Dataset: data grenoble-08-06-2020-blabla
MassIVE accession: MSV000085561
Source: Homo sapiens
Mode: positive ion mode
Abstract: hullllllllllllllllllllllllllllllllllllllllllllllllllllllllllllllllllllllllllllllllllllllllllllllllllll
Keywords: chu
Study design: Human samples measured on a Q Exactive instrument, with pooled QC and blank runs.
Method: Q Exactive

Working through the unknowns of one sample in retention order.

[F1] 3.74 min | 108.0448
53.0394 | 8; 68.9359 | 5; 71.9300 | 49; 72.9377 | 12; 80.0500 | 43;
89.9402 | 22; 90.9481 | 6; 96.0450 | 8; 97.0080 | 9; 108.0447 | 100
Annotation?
Likely formula C6H5NO ([M+H]+, ion C6H6NO+).

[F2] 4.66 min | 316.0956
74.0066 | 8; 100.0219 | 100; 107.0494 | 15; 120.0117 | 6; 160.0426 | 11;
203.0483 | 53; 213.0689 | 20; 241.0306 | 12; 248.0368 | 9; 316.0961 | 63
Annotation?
Likely formula C12H17N3O5S ([M+H]+, ion C12H18N3O5S+). Likely class: Carboxylic acids and derivatives.
Peak assignments: m/z 74.0066 C2H4NS+; m/z 100.0219 C4H6NS+; m/z 107.0494 C7H7O+; m/z 120.0117 C3H6NO2S+; m/z 160.0426 C6H10NO2S+; m/z 203.0483 C7H11N2O3S+; m/z 213.0689 C9H13N2O2S+; m/z 316.0961 C12H18N3O5S+ (precursor)

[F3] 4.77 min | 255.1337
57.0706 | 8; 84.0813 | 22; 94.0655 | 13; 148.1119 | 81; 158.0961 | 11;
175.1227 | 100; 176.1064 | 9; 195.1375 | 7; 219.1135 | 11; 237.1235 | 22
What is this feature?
[M+H]+ of C12H18N2O4; best candidate, uncertain: pyrraline, NC(CCCCn1c(C=O)ccc1CO)C(=O)O. Likely class: Carboxylic acids and derivatives.
Possible structures for C12H18N2O4 [M+H]+ (probability): pyrraline, NC(CCCCn1c(C=O)ccc1CO)C(=O)O (0.68); NC(CCCCc1cc(CO)[nH]c1C=O)C(=O)O (0.04); not listed (0.28)
Peak assignments: m/z 57.0706 C4H9+; m/z 84.0813 C5H10N+; m/z 94.0655 C6H8N+; m/z 148.1119 C10H14N+; m/z 158.0961 C11H12N+; m/z 175.1227 C11H15N2+; m/z 219.1135 C12H15N2O2+; m/z 237.1235 C12H17N2O3+

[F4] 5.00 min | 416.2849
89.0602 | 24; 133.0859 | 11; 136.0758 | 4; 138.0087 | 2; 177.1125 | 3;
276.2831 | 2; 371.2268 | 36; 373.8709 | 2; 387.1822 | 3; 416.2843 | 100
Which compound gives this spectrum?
Likely formula C18H38O9 ([M+NH4]+, ion C18H42NO9+).
Possible structures for C18H38O9 [M+NH4]+ (probability): 3,6,9,12,15,18,21,24-octaoxahexacosan-1-ol, CCOCCOCCOCCOCCOCCOCCOCCOCCO (0.41); not listed (0.59)
Peak assignments: m/z 89.0602 C4H9O2+; m/z 133.0859 C6H13O3+; m/z 177.1125 C8H17O4+; m/z 416.2843 C18H42NO9+ (precursor)

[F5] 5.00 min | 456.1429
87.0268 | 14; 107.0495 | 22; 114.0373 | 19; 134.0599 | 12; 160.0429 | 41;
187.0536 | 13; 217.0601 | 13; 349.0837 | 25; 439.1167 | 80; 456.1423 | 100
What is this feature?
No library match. Formula: undetermined. Fragments with one fitting formula: 134.0599 C8H8NO+, 107.0495 C7H7O+.

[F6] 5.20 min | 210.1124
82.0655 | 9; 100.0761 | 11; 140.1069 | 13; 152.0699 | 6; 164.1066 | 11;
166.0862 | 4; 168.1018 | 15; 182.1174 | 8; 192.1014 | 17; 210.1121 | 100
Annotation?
Ion formula C11H16NO3+; adduct and structure open.
Peak assignments: m/z 82.0655 C5H8N+; m/z 100.0761 C5H10NO+; m/z 140.1069 C8H14NO+; m/z 164.1066 C10H14NO+; m/z 166.0862 C9H12NO2+; m/z 168.1018 C9H14NO2+; m/z 182.1174 C10H16NO2+; m/z 210.1121 C11H16NO3+ (precursor)

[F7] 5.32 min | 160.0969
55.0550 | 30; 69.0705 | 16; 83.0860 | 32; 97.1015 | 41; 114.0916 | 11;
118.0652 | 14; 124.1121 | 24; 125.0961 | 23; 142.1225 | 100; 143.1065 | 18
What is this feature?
Likely formula C7H13NO3 ([M+H]+, ion C7H14NO3+). Much of the strong signal is not assigned to this ion.

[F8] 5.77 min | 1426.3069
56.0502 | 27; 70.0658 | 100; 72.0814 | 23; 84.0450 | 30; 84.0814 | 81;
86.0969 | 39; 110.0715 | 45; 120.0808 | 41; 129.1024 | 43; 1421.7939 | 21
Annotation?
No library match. Formula: undetermined. Fragments with one fitting formula: 129.1024 C6H13N2O+, 120.0808 C8H10N+, 110.0715 C5H8N3+, 86.0969 C5H12N+, 84.0814 C5H10N+, 84.0450 C4H6NO+, 72.0814 C4H10N+, 70.0658 C4H8N+.

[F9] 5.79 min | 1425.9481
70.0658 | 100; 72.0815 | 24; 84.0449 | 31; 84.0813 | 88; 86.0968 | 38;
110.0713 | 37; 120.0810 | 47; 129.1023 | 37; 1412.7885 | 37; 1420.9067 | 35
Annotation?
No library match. Formula: undetermined. Fragments with one fitting formula: 129.1023 C6H13N2O+, 120.0810 C8H10N+, 110.0713 C5H8N3+, 86.0968 C5H12N+, 84.0813 C5H10N+, 84.0449 C4H6NO+, 70.0658 C4H8N+.

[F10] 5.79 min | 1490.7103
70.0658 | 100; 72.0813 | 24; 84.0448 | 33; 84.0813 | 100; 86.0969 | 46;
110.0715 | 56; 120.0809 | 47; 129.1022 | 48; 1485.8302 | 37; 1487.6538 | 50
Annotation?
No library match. Formula: undetermined. Fragments with one fitting formula: 129.1022 C6H13N2O+, 120.0809 C8H10N+, 110.0715 C5H8N3+, 86.0969 C5H12N+, 84.0813 C5H10N+, 84.0448 C4H6NO+, 72.0813 C4H10N+, 70.0658 C4H8N+.

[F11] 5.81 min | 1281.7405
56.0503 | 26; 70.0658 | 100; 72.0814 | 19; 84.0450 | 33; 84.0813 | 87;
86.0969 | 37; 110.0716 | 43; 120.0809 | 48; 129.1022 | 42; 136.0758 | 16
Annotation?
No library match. Formula: undetermined. Fragments with one fitting formula: 136.0758 C8H10NO+, 129.1022 C6H13N2O+, 120.0809 C8H10N+, 110.0716 C5H8N3+, 86.0969 C5H12N+, 84.0813 C5H10N+, 84.0450 C4H6NO+, 72.0814 C4H10N+, 70.0658 C4H8N+.

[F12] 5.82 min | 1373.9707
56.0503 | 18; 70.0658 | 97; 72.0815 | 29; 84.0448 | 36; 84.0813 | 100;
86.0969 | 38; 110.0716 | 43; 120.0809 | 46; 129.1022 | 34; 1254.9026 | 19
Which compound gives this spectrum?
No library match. Formula: undetermined. Fragments with one fitting formula: 129.1022 C6H13N2O+, 120.0809 C8H10N+, 110.0716 C5H8N3+, 86.0969 C5H12N+, 84.0813 C5H10N+, 84.0448 C4H6NO+, 72.0815 C4H10N+, 70.0658 C4H8N+.

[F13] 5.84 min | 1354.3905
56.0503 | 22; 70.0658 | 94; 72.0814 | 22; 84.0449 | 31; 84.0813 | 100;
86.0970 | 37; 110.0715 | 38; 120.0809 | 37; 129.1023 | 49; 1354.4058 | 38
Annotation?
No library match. Formula: undetermined. Fragments with one fitting formula: 129.1023 C6H13N2O+, 120.0809 C8H10N+, 110.0715 C5H8N3+, 86.0970 C5H12N+, 84.0813 C5H10N+, 84.0449 C4H6NO+, 72.0814 C4H10N+, 70.0658 C4H8N+.

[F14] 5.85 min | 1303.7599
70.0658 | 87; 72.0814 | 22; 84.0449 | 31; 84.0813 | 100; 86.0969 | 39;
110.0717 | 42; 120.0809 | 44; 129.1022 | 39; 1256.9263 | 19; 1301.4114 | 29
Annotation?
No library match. Formula: undetermined. Fragments with one fitting formula: 129.1022 C6H13N2O+, 120.0809 C8H10N+, 110.0717 C5H8N3+, 86.0969 C5H12N+, 84.0813 C5H10N+, 84.0449 C4H6NO+, 72.0814 C4H10N+, 70.0658 C4H8N+.

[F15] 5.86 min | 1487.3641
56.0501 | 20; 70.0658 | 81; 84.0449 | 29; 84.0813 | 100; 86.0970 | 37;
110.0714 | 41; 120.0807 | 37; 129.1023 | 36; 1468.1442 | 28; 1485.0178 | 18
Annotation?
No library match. Formula: undetermined. Fragments with one fitting formula: 129.1023 C6H13N2O+, 120.0807 C8H10N+, 110.0714 C5H8N3+, 86.0970 C5H12N+, 84.0813 C5H10N+, 84.0449 C4H6NO+, 70.0658 C4H8N+.
